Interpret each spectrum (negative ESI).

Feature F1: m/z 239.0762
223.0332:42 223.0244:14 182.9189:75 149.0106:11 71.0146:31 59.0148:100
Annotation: Best ion formula, uncertain: C8H15O8-. This scan alone may not settle the call. Retention time: 338 s. CE 30.

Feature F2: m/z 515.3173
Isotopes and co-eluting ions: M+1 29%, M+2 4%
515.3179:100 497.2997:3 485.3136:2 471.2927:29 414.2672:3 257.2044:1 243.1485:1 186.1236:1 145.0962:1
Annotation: Best ion formula, uncertain: C23H43N6O7-. Confidence 0.61. Retention time: 338 s. CE 30.
Peaks:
  471.2927 = C21H39N6O6- (loss of C2H4O)
  485.3136 = C22H41N6O6- (loss of CH2O)
  515.3179 = C23H43N6O7- precursor

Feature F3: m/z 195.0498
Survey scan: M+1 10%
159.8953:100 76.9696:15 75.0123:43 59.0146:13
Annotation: Best ion formula, uncertain: C6H11O7-. Much of the strong signal is not assigned to this ion. Retention time: 338 s. CE 30.

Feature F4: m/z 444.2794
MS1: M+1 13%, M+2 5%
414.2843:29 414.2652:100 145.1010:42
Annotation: Best ion formula, uncertain: C20H38N5O6-. This scan alone may not settle the call. Retention time: 339 s. CE 30.

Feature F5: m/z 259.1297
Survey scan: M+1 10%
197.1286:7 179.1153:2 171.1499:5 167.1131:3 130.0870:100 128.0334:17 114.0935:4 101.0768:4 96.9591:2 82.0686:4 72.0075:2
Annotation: [M-H]- of C11H20N2O5; a weak lead is gamma-Glutamylleucine, CC(C)CC(NC(=O)CCC(N)C(=O)O)C(=O)O or something close to it. Likely class: Carboxylic acids and derivatives. This scan alone may not settle the call. Confidence 0.54. Retention time: 342 s. CE 30.
Peaks:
  114.0935 = C6H12NO- (loss of C5H7NO4)
  130.0870 = C6H12NO2- (loss of C5H7NO3)
  171.1499 = C9H19N2O- (loss of C2O4)
  197.1286 = C10H17N2O2- (loss of CH2O3)
Candidates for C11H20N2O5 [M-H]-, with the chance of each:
  gamma-Glutamylleucine, CC(C)CC(NC(=O)CCC(N)C(=O)O)C(=O)O (54%)
  gamma-Glu-Ile, CCC(C)C(NC(=O)CCC(N)C(=O)O)C(=O)O (13%)
  other (33%)

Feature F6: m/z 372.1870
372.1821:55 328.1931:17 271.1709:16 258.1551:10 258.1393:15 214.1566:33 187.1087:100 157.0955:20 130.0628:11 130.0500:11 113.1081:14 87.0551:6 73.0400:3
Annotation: By mass alone: 113.1081 C6H13N2-, 87.0551 C3H7N2O-. No confident formula. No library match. Retention time: 343 s. CE 30.

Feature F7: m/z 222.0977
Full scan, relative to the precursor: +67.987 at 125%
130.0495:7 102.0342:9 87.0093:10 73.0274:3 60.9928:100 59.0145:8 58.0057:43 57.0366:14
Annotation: Best ion formula, uncertain: C8H16NO6-. Confidence 0.50. Retention time: 343 s. CE 30.
Peaks:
  59.0145 = C2H3O2- (loss of C6H13NO4)
  60.9928 = CHO3- (loss of C7H15NO3)
  87.0093 = C3H3O3- (loss of C5H13NO3)
  102.0342 = C7H4N- (loss of CH12O6)
  130.0495 = C5H8NO3- (loss of C3H8O3)

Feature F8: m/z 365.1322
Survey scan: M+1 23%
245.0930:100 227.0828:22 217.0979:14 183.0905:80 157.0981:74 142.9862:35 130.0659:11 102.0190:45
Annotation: [M-H]- of C17H22N2O7; best candidate, uncertain: Tryptophan 2-C-mannoside, NC(Cc1c(C2OC(CO)C(O)C(O)C2O)[nH]c2ccccc12)C(=O)O. This scan alone may not settle the call. Confidence 0.61. Retention time: 345 s. CE 30.
Peaks:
  102.0190 = C3H4NO3-
  130.0659 = C9H8N-
  157.0981 = C7H13N2O2-
  217.0979 = C12H13N2O2- (loss of C5H8O5)
  227.0828 = C13H11N2O2- (loss of C4H10O5)
  245.0930 = C13H13N2O3- (loss of C4H8O4)
Candidates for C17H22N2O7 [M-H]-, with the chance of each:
  Tryptophan 2-C-mannoside, NC(Cc1c(C2OC(CO)C(O)C(O)C2O)[nH]c2ccccc12)C(=O)O (61%)
  O=C(O)C1Cc2c([nH]c3ccccc23)C(C(O)C(O)C(O)C(O)CO)N1 (4%)
  NC(Cc1c[nH]c2ccccc12)C(=O)C(O)C(=O)C(O)C(O)C(O)CO (3%)
  other (32%)

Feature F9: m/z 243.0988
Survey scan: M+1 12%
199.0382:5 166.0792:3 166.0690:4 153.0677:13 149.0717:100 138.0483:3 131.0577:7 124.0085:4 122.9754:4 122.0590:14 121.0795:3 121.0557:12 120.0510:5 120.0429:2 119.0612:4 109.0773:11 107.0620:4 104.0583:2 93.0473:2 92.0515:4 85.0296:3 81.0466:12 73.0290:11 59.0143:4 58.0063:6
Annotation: Best ion formula, uncertain: C10H15N2O5-. Confidence 0.53. Retention time: 346 s. CE 30.
Peaks:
  59.0143 = C2H3O2- (loss of C8H12N2O3)
  73.0290 = C3H5O2- (loss of C7H10N2O3)
  81.0466 = C4H5N2- (loss of C6H10O5)
  109.0773 = C6H9N2- (loss of C4H6O5)
  119.0612 = C7H7N2- (loss of C3H8O5)
  149.0717 = C8H9N2O- (loss of C2H6O4)
  153.0677 = C7H9N2O2- (loss of C3H6O3)

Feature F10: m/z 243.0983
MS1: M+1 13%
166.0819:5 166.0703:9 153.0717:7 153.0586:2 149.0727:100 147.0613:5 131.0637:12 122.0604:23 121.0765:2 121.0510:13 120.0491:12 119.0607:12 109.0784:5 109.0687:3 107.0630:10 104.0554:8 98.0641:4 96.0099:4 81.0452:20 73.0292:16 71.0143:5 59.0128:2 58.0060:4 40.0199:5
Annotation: Best ion formula, uncertain: C10H15N2O5-. Confidence 0.53. Retention time: 347 s. CE 30.
Peaks:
  40.0199 = C2H2N-
  71.0143 = C3H3O2- (loss of C7H12N2O3)
  73.0292 = C3H5O2- (loss of C7H10N2O3)
  81.0452 = C4H5N2- (loss of C6H10O5)
  109.0784 = C6H9N2- (loss of C4H6O5)
  119.0607 = C7H7N2- (loss of C3H8O5)
  121.0510 = C4H9O4- (loss of C6H6N2O)
  122.0604 = C7H8NO- (loss of C3H7NO4)
  149.0727 = C8H9N2O- (loss of C2H6O4)

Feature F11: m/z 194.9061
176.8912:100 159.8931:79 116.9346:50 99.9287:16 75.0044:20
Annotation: Reads as inorganic or metal-containing ion. This scan alone may not settle the call. Confidence 0.78. The spectrum may be mixed. Retention time: 350 s. CE 30.

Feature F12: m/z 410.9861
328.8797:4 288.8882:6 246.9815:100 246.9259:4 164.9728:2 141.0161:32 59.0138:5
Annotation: Reads as inorganic or metal-containing ion. Confidence 0.80. Retention time: 353 s. CE 30.

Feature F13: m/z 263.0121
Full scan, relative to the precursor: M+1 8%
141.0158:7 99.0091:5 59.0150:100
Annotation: Probably not a sample metabolite as such: salt cluster ion, C6H10O7Na3-. Confidence 0.97. Retention time: 354 s. CE 30.

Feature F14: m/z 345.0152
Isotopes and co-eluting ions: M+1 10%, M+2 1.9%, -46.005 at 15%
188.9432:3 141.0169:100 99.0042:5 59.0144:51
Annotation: Probably not a sample metabolite as such: salt cluster ion, C8H13O9Na4-. Confidence 0.91. Retention time: 354 s. CE 30.

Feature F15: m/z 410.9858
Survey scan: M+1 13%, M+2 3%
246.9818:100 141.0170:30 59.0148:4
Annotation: Reads as inorganic or metal-containing ion. This scan alone may not settle the call. Confidence 0.78. Retention time: 354 s. CE 30.

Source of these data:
MS platform: ABI Sciex 6600 TripleTOF
Sample: method: HILIC, negative mode; run type: pooled QC; chromatography: HILIC; ACQUITY UPLC BEH Amide (100 x 2.1mm,1.7um); sample source: holobiont; material: Holobiont
Title: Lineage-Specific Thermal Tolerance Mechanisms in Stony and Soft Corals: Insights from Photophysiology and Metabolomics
